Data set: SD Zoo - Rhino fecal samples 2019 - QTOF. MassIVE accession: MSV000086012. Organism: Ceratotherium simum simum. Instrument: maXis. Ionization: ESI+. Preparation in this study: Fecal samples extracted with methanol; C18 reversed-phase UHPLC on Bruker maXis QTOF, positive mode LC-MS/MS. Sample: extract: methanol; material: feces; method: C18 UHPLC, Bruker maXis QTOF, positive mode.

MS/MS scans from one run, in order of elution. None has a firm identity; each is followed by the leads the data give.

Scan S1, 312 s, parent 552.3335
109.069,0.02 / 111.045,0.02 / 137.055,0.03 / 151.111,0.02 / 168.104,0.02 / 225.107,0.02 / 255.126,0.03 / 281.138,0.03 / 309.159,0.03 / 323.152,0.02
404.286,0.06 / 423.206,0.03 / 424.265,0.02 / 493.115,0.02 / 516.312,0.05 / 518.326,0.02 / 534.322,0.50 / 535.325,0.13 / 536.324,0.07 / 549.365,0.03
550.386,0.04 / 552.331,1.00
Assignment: Ion formula probably C33H46NO6+. (p = 0.82).
Peak assignments: m/z 552.331 C33H46NO6+ precursor; m/z 534.322 C33H44NO5+ (loss of H2O); m/z 516.312 C33H42NO4+ (loss of 2 H2O); m/z 281.138 C15H21O5+; m/z 151.111 C10H15O+; m/z 111.045 C6H7O2+

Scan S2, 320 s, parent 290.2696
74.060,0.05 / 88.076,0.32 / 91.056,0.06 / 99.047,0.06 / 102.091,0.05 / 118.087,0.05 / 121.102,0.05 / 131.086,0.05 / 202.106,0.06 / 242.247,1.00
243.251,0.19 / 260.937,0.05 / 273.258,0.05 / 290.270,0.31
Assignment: Ion formula probably C16H36NO3+. (p = 0.50).
Peak assignments: m/z 290.270 C16H36NO3+ precursor; m/z 242.247 C15H32NO+ (loss of CH4O2); m/z 121.102 C9H13+; m/z 118.087 C5H12NO2+; m/z 102.091 C5H12NO+; m/z 91.056 C7H7+; m/z 88.076 C4H10NO+; m/z 74.060 C3H8NO+
Possible structures for C16H36NO3 [M]+ (probability): dodecyl-hydroxy-bis(2-hydroxyethyl)azanium, CCCCCCCCCCCC[N+](O)(CCO)CCO, p=0.43; not listed, p=0.57

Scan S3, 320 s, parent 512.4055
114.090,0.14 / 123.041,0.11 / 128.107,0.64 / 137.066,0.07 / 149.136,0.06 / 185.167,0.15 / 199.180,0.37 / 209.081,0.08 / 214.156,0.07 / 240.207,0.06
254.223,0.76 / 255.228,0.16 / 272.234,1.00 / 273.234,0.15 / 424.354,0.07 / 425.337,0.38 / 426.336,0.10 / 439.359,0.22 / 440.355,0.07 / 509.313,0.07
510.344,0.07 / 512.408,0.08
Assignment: C28H54N3O5+; most likely C28H53N3O5 as [M+H]+. No structure assigned. (p = 0.79).
Peak assignments: m/z 512.408 C28H54N3O5+ precursor; m/z 425.337 C24H45N2O4+ (loss of C4H9NO); m/z 424.354 C24H46N3O3+ (loss of C4H8O2); m/z 272.234 C14H30N3O2+; m/z 254.223 C14H28N3O+; m/z 240.207 C13H26N3O+; m/z 209.081 C11H13O4+; m/z 199.180 C11H23N2O+; m/z 128.107 C7H14NO+; m/z 123.041 C2H7N2O4+; m/z 114.090 C6H12NO+

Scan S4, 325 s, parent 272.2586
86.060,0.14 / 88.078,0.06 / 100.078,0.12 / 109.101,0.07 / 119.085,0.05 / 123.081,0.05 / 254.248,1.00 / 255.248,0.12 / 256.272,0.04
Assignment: C16H34NO2+; most likely C16H33NO2 as [M+H]+. No structure assigned. (p = 0.79).
Peak assignments: m/z 254.248 C16H32NO+ (loss of H2O); m/z 123.081 C8H11O+; m/z 119.085 C9H11+; m/z 109.101 C8H13+; m/z 86.060 C4H8NO+
Possible structures for C16H33NO2 [M+H]+ (probability): CCCCCCCCCCCCN1CCOC(O)C1 (in silico), p=0.11; not listed, p=0.89

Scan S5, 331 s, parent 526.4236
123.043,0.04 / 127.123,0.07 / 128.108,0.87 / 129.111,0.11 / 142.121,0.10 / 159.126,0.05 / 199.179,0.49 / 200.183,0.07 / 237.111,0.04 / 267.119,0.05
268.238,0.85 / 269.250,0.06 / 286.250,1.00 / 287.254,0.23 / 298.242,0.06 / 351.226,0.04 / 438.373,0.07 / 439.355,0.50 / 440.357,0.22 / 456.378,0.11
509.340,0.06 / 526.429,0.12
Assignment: C29H56N3O5+; most likely C29H55N3O5 as [M+H]+. No structure assigned. Likely class: Fatty Acyls. (p = 0.84).
Peak assignments: m/z 456.378 C25H50N3O4+ (loss of C4H6O); m/z 268.238 C15H30N3O+; m/z 237.111 C13H17O4+; m/z 199.179 C11H23N2O+; m/z 128.108 C7H14NO+; m/z 127.123 C7H15N2+; m/z 123.043 C7H7O2+

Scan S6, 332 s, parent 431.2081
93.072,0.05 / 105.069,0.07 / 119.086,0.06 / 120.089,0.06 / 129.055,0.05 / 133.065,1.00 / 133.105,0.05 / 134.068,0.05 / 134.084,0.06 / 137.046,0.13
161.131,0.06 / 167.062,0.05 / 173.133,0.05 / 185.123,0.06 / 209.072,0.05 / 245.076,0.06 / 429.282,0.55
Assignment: Ion formula probably C24H31O7+. This scan alone may not settle the call. (p = 0.81).
Peak assignments: m/z 173.133 C13H17+; m/z 161.131 C12H17+; m/z 133.065 C9H9O+; m/z 129.055 C6H9O3+; m/z 119.086 C9H11+; m/z 105.069 C8H9+

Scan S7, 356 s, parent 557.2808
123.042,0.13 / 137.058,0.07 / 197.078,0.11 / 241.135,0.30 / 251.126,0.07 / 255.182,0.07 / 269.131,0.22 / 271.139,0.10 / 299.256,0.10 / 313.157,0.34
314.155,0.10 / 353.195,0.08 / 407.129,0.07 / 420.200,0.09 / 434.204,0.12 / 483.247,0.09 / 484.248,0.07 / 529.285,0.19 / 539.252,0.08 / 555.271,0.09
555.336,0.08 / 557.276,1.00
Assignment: C32H37N4O5+; most likely C32H36N4O5 as [M+H]+. No structure assigned. This scan alone may not settle the call. (p = 0.73).
Peak assignments: m/z 529.285 C31H37N4O4+ (loss of CO); m/z 484.248 C31H34NO4+ (loss of CH3N3O); m/z 434.204 C25H28N3O4+; m/z 353.195 C20H25N4O2+; m/z 314.155 C22H20NO+; m/z 271.139 C11H19N4O4+; m/z 269.131 C21H17+; m/z 255.182 C12H23N4O2+; m/z 241.135 C15H17N2O+

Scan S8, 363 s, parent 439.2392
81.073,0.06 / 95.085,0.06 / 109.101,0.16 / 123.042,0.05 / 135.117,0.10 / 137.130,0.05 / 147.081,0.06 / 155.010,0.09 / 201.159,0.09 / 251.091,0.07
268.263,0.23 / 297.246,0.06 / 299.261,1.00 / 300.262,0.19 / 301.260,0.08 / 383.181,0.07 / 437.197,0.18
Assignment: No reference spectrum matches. Formula: undetermined. By mass alone: 135.117 C10H15+, 109.101 C8H13+.

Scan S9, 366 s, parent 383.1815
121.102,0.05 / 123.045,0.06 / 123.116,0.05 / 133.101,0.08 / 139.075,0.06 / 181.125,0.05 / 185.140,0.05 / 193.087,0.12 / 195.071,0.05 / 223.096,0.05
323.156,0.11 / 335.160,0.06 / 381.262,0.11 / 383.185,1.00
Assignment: C21H28NaO5+; most likely C21H28O5 as [M+Na]+. No structure assigned. This scan alone may not settle the call. (p = 0.72).
Peak assignments: m/z 383.185 C21H28NaO5+ precursor; m/z 335.160 C20H24NaO3+ (loss of CH4O2); m/z 223.096 C12H15O4+; m/z 193.087 C11H13O3+; m/z 139.075 C8H11O2+; m/z 133.101 C10H13+; m/z 123.116 C9H15+; m/z 121.102 C9H13+

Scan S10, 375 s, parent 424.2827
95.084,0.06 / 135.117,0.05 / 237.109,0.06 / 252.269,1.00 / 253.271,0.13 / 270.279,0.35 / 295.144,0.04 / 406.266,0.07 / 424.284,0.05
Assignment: Likely the lipid LPE O-15:1 (C20H42NO6P, [M+H]+). (p = 0.87).
Peak assignments: m/z 424.284 C20H43NO6P+ precursor; m/z 270.279 C17H36NO+; m/z 252.269 C17H34N+; m/z 135.117 C10H15+; m/z 95.084 C7H11+

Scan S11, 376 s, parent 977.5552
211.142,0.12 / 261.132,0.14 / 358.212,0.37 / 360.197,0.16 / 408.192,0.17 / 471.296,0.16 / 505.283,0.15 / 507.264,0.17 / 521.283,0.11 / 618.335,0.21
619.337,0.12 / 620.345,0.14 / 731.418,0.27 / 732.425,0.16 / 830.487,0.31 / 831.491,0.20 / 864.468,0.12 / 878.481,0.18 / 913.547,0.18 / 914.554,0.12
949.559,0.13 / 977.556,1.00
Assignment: [M+H]+ of C51H76N8O9S; a weak lead is Cyclolinopeptide E, CCC(C)C1NC(=O)C(Cc2ccccc2)NC(=O)C(C(C)CC)NC(=O)C2CCCN2C(=O)C(Cc2ccccc2)NC(=O)C(C(C)C)NC(=O)C(C(C)CC)NC(=O)C(CC[S+](C)[O-])NC1=O or something close to it. (p = 0.52).
Peak assignments: m/z 977.556 C51H77N8O9S+ precursor; m/z 949.559 C50H77N8O8S+ (loss of CO); m/z 878.481 C46H68N7O8S+ (loss of C5H9NO)
Possible structures for C51H76N8O9S [M+H]+ (probability): CCC(C)C1N=C(O)C(Cc2ccccc2)N=C(O)C(CC(C)C)N=C(O)C2CCCN2C(=O)C(Cc2ccccc2)N=C(O)C(C(C)C)N=C(O)C(CC(C)C)N=C(O)C(CC[S+](C)[O-])N=C1O, p=0.30; Cyclolinopeptide E, CCC(C)C1NC(=O)C(Cc2ccccc2)NC(=O)C(C(C)CC)NC(=O)C2CCCN2C(=O)C(Cc2ccccc2)NC(=O)C(C(C)C)NC(=O)C(C(C)CC)NC(=O)C(CC[S+](C)[O-])NC1=O, p=0.10; not listed, p=0.60

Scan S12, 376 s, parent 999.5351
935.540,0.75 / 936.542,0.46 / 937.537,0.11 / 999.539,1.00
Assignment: C51H76N8NaO9S+; most likely C51H76N8O9S as [M+Na]+. No structure assigned.

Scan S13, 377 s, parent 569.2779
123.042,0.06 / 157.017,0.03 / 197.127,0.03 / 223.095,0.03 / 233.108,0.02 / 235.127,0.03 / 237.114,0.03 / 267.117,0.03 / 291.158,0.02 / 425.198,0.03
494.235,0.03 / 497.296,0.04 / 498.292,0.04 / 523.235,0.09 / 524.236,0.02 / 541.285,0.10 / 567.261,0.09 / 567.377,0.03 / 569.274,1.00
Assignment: Ion formula probably C33H37N4O5+. This scan alone may not settle the call. (p = 0.63).
Peak assignments: m/z 569.274 C33H37N4O5+ precursor; m/z 541.285 C32H37N4O4+ (loss of CO); m/z 523.235 C31H31N4O4+ (loss of C2H6O); m/z 494.235 C32H32NO4+ (loss of CH5N3O); m/z 267.117 C21H15+; m/z 237.114 C14H13N4+; m/z 235.127 C9H19N2O5+; m/z 233.108 C16H13N2+; m/z 197.127 C10H17N2O2+
Possible structures for C33H36N4O5 [M+H]+ (probability): C=CC1C2=Cc3[nH]c(c(CCC(=O)O)c3C)C=c3[nH]c(c(C)c3CCC(=O)O)=Cc3[nH]c(c(=CO)c3C)=CC(=C1C)N2, p=0.15; C=Cc1c2[nH]c(c1C)C=C1NC(Cc3[nH]c(c(CCC(=O)O)c3C)C=c3[nH]c(c(C)c3CCC(=O)O)=C2)C(C)=C1C=O, p=0.06; CCC1(C)C(=O)c2cc3[nH]c(cc4nc(c5c6[nH]c(cc1n2)c(C)c6C(=O)C5)C(CCC(=O)OC)C4C)c(C)c3CO, p=0.03; C=Cc1c2[nH]c(c1C)C=c1[nH]c(c(CCC(=O)O)c1C)=Cc1[nH]c(c(C)c1CCC(=O)O)C=c1[nH]c(c(C)c1CO)=C2, p=0.03; C=CC1=C(C)C2NC1=Cc1[nH]c(c(CCC(=O)O)c1C)C=c1[nH]c(c(C)c1CCC(=O)O)=Cc1[nH]c(c(C=C)c1C)O2, p=0.03; not listed, p=0.70

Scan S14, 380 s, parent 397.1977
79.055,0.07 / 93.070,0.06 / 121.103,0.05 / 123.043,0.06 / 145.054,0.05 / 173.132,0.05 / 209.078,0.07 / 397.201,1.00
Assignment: Ion formula probably C22H30NaO5+. This scan alone may not settle the call. (p = 0.77).
Peak assignments: m/z 397.201 C22H30NaO5+ precursor; m/z 209.078 C9H14NaO4+; m/z 173.132 C13H17+; m/z 123.043 C7H7O2+; m/z 93.070 C7H9+; m/z 79.055 C6H7+

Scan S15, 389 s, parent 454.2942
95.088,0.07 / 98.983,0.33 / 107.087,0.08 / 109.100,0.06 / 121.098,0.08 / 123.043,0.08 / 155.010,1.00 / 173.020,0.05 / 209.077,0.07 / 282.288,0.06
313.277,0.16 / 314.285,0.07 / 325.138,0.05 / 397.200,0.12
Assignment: Ion formula C21H45NO7P+; adduct and structure open. Likely class: Glycerophospholipids. This scan alone may not settle the call. (p = 0.96).
Peak assignments: m/z 325.138 C13H26O7P+; m/z 173.020 C3H10O6P+; m/z 155.010 C3H8O5P+; m/z 123.043 C7H7O2+; m/z 109.100 C8H13+; m/z 107.087 C8H11+; m/z 98.983 H4O4P+
